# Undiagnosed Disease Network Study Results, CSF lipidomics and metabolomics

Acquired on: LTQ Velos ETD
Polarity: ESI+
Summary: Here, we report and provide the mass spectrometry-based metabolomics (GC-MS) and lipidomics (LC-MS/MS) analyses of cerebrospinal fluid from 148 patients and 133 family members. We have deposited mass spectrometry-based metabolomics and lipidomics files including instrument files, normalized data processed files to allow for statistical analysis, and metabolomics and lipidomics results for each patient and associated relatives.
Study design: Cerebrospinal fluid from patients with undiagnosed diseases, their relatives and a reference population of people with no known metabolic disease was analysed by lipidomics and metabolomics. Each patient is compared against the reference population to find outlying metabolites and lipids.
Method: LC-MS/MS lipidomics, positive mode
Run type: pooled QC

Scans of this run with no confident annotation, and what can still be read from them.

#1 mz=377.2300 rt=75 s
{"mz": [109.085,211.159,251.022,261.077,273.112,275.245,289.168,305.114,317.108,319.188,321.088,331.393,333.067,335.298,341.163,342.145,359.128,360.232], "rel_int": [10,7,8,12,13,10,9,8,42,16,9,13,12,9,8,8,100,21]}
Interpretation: Best ion formula, uncertain: C20H34NaO5+. This scan alone may not settle the call. Much of the strong signal is not assigned to this ion.

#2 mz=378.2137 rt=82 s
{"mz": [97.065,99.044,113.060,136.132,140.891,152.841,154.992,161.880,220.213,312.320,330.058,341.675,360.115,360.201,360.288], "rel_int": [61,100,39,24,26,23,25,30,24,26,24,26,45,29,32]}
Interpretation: Best ion formula, uncertain: C17H32NO8+. This scan alone may not settle the call.

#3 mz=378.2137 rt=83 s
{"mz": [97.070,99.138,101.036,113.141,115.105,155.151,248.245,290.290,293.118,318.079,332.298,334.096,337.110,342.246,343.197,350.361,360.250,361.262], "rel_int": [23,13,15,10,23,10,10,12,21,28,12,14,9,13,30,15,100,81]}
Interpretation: Best ion formula, uncertain: C17H32NO8+. This scan alone may not settle the call. Much of the strong signal is not assigned to this ion.

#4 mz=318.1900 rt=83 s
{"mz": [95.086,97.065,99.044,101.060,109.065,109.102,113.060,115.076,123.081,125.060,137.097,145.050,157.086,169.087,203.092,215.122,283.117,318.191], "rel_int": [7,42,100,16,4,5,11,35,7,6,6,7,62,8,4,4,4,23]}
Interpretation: Low-mass fragments fit 157.086 C8H13O3+, 145.050 C6H9O4+, 137.097 C9H13O+, 125.060 C7H9O2+, 123.081 C8H11O+, 115.076 C6H11O2+, 113.060 C6H9O2+, 101.060 C5H9O2+, 99.044 C5H7O2+, 97.065 C6H9O+, 95.086 C7H11+.

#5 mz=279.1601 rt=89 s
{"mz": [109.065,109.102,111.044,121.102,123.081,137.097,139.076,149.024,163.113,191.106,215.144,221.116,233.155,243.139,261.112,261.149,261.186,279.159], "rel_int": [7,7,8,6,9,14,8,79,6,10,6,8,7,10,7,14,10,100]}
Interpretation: Ion C16H23O4+, likely [M+H]+ of C16H22O4; structure open.
Chance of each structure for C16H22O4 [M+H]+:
- 0.12 Dibutyl phthalate, CCCCOC(=O)c1ccccc1C(=O)OCCCC
- 0.88 none of these
Assigned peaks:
- 109.065 C7H9O+
- 109.102 C8H13+
- 111.044 C6H7O2+
- 121.102 C9H13+
- 123.081 C8H11O+
- 137.097 C9H13O+
- 139.076 C8H11O2+
- 149.024 C8H5O3+
- 191.106 C12H15O2+
- 215.144 C15H19O+
- 233.155 C15H21O2+
- 243.139 C16H19O2+
- 261.149 C16H21O3+
- 279.159 precursor

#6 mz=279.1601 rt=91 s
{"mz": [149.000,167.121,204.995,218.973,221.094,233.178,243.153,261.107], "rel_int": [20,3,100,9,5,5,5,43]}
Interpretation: Composition C16H23O4+; not identified further. This scan alone may not settle the call. Much of the strong signal is not assigned to this ion.

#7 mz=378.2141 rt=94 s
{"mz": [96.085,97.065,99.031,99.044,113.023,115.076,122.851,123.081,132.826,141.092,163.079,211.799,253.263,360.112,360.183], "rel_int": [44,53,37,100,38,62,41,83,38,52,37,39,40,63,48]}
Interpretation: Best ion formula, uncertain: C17H32NO8+. This scan alone may not settle the call.
Assigned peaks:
- 97.065 C6H9O+
- 99.044 C5H7O2+
- 113.023 C5H5O3+
- 115.076 C6H11O2+
- 123.081 C8H11O+
- 141.092 C8H13O2+

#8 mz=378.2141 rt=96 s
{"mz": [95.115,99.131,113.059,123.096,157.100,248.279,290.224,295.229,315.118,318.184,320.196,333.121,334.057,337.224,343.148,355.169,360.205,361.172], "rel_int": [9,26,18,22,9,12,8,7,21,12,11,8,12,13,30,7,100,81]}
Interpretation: Best ion formula, uncertain: C17H32NO8+. This scan alone may not settle the call.

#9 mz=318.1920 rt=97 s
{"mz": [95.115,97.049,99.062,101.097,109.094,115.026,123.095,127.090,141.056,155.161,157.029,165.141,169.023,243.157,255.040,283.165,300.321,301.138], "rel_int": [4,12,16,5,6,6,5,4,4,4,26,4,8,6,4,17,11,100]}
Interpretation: Composition C15H28NO6+; not identified further. This scan alone may not settle the call. Much of the strong signal is not assigned to this ion.

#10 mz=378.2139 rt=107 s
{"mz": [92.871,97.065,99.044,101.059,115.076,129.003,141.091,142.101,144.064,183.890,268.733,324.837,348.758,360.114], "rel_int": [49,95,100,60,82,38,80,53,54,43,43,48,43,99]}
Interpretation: Best ion formula, uncertain: C18H28N5O4+. This scan alone may not settle the call.
Assigned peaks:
- 97.065 C6H9O+
- 99.044 C5H7O2+
- 115.076 C6H11O2+
- 141.091 C8H13O2+

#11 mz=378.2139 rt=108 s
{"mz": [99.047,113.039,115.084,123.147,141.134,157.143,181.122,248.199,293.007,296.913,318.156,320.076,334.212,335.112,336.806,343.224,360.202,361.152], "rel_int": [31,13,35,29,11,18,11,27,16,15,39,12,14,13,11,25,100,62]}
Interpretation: Best ion formula, uncertain: C18H28N5O4+. This scan alone may not settle the call.

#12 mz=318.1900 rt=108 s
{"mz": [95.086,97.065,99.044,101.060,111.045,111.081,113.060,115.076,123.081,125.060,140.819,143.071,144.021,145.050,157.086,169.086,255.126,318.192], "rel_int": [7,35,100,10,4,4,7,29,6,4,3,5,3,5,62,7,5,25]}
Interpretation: Low-mass fragments fit 157.086 C8H13O3+, 145.050 C6H9O4+, 123.081 C8H11O+, 115.076 C6H11O2+, 113.060 C6H9O2+, 101.060 C5H9O2+, 99.044 C5H7O2+, 97.065 C6H9O+, 95.086 C7H11+.

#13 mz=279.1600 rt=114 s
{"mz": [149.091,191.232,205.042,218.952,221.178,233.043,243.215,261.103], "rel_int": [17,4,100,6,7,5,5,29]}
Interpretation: Composition C16H23O4+; not identified further. This scan alone may not settle the call. Much of the strong signal is not assigned to this ion.

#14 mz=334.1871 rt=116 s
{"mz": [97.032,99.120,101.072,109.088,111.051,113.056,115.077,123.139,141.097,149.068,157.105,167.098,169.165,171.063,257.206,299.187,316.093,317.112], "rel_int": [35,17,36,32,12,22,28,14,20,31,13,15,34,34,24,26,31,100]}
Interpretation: Best ion formula, uncertain: C15H28NO7+. This scan alone may not settle the call. Much of the strong signal is not assigned to this ion.

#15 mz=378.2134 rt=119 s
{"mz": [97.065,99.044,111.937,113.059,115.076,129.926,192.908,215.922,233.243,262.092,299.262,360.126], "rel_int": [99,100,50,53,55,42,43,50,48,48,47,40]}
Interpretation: Best ion formula, uncertain: C17H32NO8+. This scan alone may not settle the call.
Assigned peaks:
- 97.065 C6H9O+
- 99.044 C5H7O2+
- 113.059 C6H9O2+
- 115.076 C6H11O2+
- 262.092 C10H16NO7+

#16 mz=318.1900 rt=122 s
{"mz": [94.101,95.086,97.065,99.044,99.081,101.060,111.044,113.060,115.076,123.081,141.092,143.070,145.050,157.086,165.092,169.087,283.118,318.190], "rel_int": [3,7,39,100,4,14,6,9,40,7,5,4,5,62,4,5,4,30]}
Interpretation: Low-mass fragments fit 157.086 C8H13O3+, 145.050 C6H9O4+, 123.081 C8H11O+, 115.076 C6H11O2+, 113.060 C6H9O2+, 111.044 C6H7O2+, 101.060 C5H9O2+, 99.044 C5H7O2+, 97.065 C6H9O+, 95.086 C7H11+.

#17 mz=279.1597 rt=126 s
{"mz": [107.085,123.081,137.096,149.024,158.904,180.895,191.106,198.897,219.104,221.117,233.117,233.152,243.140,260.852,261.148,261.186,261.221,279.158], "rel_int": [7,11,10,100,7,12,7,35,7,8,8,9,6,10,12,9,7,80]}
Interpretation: Ion C16H23O4+, likely [M+H]+ of C16H22O4; structure open. Likely class: Benzene and substituted derivatives.
Chance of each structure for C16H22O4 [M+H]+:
- 0.09 Dibutyl phthalate, CCCCOC(=O)c1ccccc1C(=O)OCCCC
- 0.03 Diisobutyl phthalate, CC(C)COC(=O)c1ccccc1C(=O)OCC(C)C
- 0.03 Octyl hydrogen phthalate, CCCCCCCCOC(=O)c1ccccc1C(=O)O
- 0.85 none of these
Assigned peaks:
- 107.085 C8H11+
- 123.081 C8H11O+
- 137.096 C9H13O+
- 149.024 C8H5O3+
- 191.106 C12H15O2+
- 221.117 C13H17O3+
- 233.117 C14H17O3+
- 261.148 C16H21O3+
- 279.158 precursor

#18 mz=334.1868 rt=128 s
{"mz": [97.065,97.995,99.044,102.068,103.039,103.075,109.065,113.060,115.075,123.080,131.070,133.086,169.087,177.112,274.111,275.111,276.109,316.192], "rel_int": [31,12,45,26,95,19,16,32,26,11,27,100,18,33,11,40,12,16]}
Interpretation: Ion C15H28NO7+, likely [M+NH4]+ of C15H24O7; structure open. This scan alone may not settle the call.
Assigned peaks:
- 97.065 C6H9O+
- 99.044 C5H7O2+
- 103.039 C4H7O3+
- 103.075 C5H11O2+
- 109.065 C7H9O+
- 113.060 C6H9O2+
- 115.075 C6H11O2+
- 123.080 C8H11O+
- 131.070 C6H11O3+
- 133.086 C6H13O3+
- 169.087 C9H13O3+
- 177.112 C8H17O4+
- 276.109 C11H18NO7+

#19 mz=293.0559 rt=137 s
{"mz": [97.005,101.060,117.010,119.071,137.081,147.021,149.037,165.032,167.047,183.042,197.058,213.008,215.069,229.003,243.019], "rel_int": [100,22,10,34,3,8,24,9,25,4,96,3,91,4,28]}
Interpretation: Low-mass fragments fit 119.071 C5H11O3+, 101.060 C5H9O2+. Formula candidates: C7H19O8P2+ 0.23; C12H15NaO5P+ 0.08.

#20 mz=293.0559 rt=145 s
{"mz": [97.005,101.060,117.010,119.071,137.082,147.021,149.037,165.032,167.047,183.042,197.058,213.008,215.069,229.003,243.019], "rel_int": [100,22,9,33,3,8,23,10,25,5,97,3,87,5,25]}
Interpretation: Low-mass fragments fit 119.071 C5H11O3+, 101.060 C5H9O2+. Formula candidates: C7H19O8P2+ 0.13.

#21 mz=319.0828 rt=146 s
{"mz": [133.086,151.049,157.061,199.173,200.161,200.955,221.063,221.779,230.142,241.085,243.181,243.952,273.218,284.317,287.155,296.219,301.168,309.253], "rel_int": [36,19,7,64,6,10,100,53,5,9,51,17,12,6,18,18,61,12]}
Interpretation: Low-mass fragments fit 133.086 C6H13O3+. Possible markers: 133.086 (polyethylene glycol unit).

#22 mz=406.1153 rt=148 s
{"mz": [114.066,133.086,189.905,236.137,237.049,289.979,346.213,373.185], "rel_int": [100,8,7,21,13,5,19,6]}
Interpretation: Low-mass fragments fit 133.086 C6H13O3+, 114.066 C4H8N3O+.

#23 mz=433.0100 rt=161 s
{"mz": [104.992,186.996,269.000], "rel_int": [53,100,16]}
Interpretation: Probably not a sample metabolite as such: salt cluster ion, C10H15O10Na6+.

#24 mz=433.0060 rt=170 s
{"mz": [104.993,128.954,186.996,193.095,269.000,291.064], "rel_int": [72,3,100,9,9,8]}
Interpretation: Probably not a sample metabolite as such: salt cluster ion, C10H15O10Na6+.

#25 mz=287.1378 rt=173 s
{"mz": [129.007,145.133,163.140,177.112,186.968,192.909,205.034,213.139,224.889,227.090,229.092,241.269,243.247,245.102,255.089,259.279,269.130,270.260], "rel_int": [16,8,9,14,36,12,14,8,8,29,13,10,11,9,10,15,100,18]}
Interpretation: Composition C14H20N2NaO3+; not identified further. Another ion of the same compound would help confirm this.
